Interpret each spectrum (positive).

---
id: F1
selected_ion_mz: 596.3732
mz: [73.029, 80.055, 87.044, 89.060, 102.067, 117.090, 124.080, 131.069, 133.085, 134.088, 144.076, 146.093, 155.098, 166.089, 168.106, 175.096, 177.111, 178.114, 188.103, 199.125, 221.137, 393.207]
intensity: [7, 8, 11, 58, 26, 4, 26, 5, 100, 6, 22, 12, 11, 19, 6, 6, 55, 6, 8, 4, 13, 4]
Fragments with one fitting formula: 89.060 C4H9O2+, 87.044 C4H7O2+, 73.029 C3H5O2+. Commonly read as 89.060 (polyethylene glycol unit), though other structures fit. It comes off at 279 s.

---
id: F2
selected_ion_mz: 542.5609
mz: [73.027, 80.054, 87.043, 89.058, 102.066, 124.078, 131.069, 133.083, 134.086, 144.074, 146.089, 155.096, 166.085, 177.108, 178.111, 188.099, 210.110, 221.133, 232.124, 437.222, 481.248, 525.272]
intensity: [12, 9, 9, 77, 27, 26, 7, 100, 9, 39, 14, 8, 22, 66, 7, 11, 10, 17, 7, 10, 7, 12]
Fragments with one fitting formula: 124.078 C7H10NO+, 102.066 C3H8N3O+. It comes off at 288 s.

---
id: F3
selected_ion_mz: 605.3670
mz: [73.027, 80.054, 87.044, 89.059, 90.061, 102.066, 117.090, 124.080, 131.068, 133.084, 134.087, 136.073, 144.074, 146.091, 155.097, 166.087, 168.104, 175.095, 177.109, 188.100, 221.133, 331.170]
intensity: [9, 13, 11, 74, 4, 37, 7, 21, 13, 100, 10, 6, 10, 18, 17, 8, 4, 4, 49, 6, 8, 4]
Fragments with one fitting formula: 102.066 C3H8N3O+, 89.059 C4H9O2+, 87.044 C4H7O2+. Commonly read as 89.059 (polyethylene glycol unit), though other structures fit. It comes off at 280 s.

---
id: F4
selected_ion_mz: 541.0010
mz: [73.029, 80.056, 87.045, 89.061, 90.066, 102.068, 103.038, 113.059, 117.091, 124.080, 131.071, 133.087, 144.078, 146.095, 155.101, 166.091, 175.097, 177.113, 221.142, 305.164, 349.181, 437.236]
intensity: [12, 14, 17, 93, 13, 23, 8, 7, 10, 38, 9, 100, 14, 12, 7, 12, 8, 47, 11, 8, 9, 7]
Fragments with one fitting formula: 89.061 C4H9O2+, 87.045 C4H7O2+, 73.029 C3H5O2+. Commonly read as 89.061 (polyethylene glycol unit), though other structures fit. It comes off at 275 s.

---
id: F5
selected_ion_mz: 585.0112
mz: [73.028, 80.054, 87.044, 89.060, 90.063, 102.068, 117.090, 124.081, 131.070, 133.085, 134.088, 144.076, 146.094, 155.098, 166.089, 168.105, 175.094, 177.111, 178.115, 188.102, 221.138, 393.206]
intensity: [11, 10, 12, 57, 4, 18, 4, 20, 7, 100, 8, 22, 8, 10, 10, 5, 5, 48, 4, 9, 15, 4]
Fragments with one fitting formula: 89.060 C4H9O2+, 87.044 C4H7O2+, 73.028 C3H5O2+. Commonly read as 89.060 (polyethylene glycol unit), though other structures fit. It comes off at 278 s.

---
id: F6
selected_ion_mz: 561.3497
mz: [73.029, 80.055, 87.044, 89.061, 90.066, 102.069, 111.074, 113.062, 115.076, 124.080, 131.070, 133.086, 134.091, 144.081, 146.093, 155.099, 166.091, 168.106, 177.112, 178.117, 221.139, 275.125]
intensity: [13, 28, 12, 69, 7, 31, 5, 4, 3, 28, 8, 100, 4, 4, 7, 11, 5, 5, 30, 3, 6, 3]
Fragments with one fitting formula: 89.061 C4H9O2+, 87.044 C4H7O2+, 73.029 C3H5O2+. Commonly read as 89.061 (polyethylene glycol unit), though other structures fit. It comes off at 277 s.

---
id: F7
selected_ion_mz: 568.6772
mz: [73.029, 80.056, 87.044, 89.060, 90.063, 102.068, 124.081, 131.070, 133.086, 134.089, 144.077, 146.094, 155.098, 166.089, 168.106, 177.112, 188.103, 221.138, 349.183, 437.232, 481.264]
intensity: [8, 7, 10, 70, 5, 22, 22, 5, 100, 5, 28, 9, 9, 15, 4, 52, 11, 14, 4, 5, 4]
Fragments with one fitting formula: 144.077 C5H10N3O2+, 89.060 C4H9O2+, 87.044 C4H7O2+, 73.029 C3H5O2+. Commonly read as 89.060 (polyethylene glycol unit), though other structures fit. It comes off at 276 s.

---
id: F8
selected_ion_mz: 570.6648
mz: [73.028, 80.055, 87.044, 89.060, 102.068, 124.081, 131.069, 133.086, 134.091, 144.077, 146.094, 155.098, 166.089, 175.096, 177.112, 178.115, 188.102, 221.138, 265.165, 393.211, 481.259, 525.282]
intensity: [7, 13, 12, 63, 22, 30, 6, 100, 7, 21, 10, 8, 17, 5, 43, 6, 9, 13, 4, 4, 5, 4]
Fragments with one fitting formula: 144.077 C5H10N3O2+, 89.060 C4H9O2+, 87.044 C4H7O2+, 73.028 C3H5O2+. Commonly read as 89.060 (polyethylene glycol unit), though other structures fit. It comes off at 277 s.

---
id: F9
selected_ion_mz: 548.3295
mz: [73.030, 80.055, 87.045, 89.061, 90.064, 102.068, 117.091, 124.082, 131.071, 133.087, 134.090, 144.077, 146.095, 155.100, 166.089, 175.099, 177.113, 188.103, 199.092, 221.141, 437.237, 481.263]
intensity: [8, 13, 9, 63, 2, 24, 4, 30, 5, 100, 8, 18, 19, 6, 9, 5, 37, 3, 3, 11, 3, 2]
Fragments with one fitting formula: 89.061 C4H9O2+, 87.045 C4H7O2+, 73.030 C3H5O2+. Commonly read as 89.061 (polyethylene glycol unit), though other structures fit. It comes off at 275 s.

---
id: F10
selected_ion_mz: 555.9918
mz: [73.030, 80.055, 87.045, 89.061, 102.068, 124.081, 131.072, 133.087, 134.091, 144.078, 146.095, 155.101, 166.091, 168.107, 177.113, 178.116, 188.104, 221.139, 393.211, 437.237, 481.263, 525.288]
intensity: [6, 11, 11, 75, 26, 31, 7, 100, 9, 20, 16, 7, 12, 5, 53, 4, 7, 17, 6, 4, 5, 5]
Fragments with one fitting formula: 89.061 C4H9O2+, 87.045 C4H7O2+, 73.030 C3H5O2+. Commonly read as 89.061 (polyethylene glycol unit), though other structures fit. It comes off at 275 s.

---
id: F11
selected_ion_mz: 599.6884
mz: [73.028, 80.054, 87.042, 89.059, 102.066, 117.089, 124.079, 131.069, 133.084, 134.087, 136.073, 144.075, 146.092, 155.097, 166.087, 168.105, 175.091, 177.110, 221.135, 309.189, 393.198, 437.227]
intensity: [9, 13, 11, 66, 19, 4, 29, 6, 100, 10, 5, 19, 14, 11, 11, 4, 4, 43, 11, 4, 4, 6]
Fragments with one fitting formula: 146.092 C5H12N3O2+, 102.066 C3H8N3O+, 89.059 C4H9O2+, 73.028 C3H5O2+. Commonly read as 89.059 (polyethylene glycol unit), though other structures fit. It comes off at 280 s.

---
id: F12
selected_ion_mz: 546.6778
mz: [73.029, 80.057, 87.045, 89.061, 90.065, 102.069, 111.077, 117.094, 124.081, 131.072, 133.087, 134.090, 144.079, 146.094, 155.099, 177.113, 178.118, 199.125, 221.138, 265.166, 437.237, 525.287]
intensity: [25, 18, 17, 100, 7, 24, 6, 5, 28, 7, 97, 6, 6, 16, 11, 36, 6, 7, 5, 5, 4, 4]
Fragments with one fitting formula: 89.061 C4H9O2+, 87.045 C4H7O2+, 73.029 C3H5O2+. Commonly read as 89.061 (polyethylene glycol unit), though other structures fit. It comes off at 275 s.

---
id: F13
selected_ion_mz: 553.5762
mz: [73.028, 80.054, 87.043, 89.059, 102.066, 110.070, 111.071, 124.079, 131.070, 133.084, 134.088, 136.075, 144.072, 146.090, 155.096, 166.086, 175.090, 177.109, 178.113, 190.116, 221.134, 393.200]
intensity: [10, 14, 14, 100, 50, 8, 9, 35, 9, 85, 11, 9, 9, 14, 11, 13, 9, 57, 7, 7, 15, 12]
Fragments with one fitting formula: 102.066 C3H8N3O+, 73.028 C3H5O2+. It comes off at 290 s.

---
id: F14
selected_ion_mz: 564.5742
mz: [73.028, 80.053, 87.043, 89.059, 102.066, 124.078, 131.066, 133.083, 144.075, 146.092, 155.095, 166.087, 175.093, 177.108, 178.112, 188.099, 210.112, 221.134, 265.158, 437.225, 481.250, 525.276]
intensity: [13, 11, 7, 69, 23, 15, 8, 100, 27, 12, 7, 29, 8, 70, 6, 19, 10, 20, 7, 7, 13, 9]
Fragments with one fitting formula: 124.078 C7H10NO+, 102.066 C3H8N3O+, 87.043 C4H7O2+, 73.028 C3H5O2+. It comes off at 289 s.

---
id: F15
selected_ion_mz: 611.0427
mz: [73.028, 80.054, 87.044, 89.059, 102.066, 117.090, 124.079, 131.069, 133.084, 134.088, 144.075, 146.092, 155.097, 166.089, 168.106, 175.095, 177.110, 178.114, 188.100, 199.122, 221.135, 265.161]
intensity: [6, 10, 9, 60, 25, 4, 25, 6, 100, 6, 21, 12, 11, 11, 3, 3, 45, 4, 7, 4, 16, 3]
Fragments with one fitting formula: 87.044 C4H7O2+, 73.028 C3H5O2+. It comes off at 280 s.

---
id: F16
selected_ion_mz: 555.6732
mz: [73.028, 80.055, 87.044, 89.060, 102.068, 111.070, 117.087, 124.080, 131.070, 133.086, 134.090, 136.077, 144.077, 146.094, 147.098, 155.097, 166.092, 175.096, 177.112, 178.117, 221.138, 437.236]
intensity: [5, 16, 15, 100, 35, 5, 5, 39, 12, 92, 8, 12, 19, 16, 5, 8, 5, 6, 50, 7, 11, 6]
Fragments with one fitting formula: 144.077 C5H10N3O2+, 89.060 C4H9O2+, 87.044 C4H7O2+. Commonly read as 89.060 (polyethylene glycol unit), though other structures fit. It comes off at 276 s.

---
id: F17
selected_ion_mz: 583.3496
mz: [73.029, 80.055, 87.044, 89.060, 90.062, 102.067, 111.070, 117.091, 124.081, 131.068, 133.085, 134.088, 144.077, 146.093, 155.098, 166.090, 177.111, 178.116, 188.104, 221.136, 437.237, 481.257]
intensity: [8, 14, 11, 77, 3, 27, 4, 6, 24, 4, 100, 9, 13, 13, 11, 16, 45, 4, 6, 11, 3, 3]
Fragments with one fitting formula: 144.077 C5H10N3O2+, 89.060 C4H9O2+, 87.044 C4H7O2+, 73.029 C3H5O2+. Commonly read as 89.060 (polyethylene glycol unit), though other structures fit. It comes off at 278 s.

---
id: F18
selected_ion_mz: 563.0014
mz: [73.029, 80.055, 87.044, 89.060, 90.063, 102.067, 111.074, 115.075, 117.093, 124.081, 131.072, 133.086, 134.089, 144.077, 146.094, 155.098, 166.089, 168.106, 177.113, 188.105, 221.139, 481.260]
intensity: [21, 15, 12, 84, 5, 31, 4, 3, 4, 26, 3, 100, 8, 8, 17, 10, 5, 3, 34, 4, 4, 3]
Fragments with one fitting formula: 144.077 C5H10N3O2+, 89.060 C4H9O2+, 87.044 C4H7O2+, 73.029 C3H5O2+. Commonly read as 89.060 (polyethylene glycol unit), though other structures fit. It comes off at 277 s.

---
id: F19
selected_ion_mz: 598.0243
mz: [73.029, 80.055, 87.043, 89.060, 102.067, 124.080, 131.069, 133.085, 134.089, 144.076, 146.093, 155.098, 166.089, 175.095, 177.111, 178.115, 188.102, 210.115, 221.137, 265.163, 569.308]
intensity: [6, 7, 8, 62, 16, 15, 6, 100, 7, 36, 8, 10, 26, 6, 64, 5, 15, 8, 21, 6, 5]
Fragments with one fitting formula: 146.093 C5H12N3O2+, 89.060 C4H9O2+, 87.043 C4H7O2+, 73.029 C3H5O2+. Commonly read as 89.060 (polyethylene glycol unit), though other structures fit. It comes off at 278 s.

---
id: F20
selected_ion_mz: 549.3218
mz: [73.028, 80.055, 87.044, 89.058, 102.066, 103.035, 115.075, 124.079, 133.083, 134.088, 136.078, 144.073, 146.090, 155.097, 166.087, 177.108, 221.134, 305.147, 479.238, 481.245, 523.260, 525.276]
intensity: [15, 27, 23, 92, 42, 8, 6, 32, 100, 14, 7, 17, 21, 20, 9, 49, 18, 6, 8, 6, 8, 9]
Fragments with one fitting formula: 87.044 C4H7O2+, 73.028 C3H5O2+. It comes off at 289 s.

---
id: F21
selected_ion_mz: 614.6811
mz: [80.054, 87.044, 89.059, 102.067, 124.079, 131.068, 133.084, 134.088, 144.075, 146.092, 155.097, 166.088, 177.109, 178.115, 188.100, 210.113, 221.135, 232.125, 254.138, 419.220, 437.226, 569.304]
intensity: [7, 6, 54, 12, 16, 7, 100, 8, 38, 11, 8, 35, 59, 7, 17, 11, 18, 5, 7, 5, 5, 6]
Fragments with one fitting formula: 146.092 C5H12N3O2+, 89.059 C4H9O2+, 87.044 C4H7O2+. Commonly read as 89.059 (polyethylene glycol unit), though other structures fit. It comes off at 280 s.

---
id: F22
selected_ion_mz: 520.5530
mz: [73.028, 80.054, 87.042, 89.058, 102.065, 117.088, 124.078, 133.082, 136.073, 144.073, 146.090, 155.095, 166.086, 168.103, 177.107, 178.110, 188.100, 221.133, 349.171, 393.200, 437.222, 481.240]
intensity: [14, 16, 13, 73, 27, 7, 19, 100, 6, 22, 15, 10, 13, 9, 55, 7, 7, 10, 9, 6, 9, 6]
Fragments with one fitting formula: 124.078 C7H10NO+, 73.028 C3H5O2+. It comes off at 286 s.

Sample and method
Species: Homo sapiens
Mass spectrometer: maXis
Material: saliva
Extract: methanol
Treatment: before tooth brushing
Time: time point 1
Data set: SEED - Saliva Metabolomics
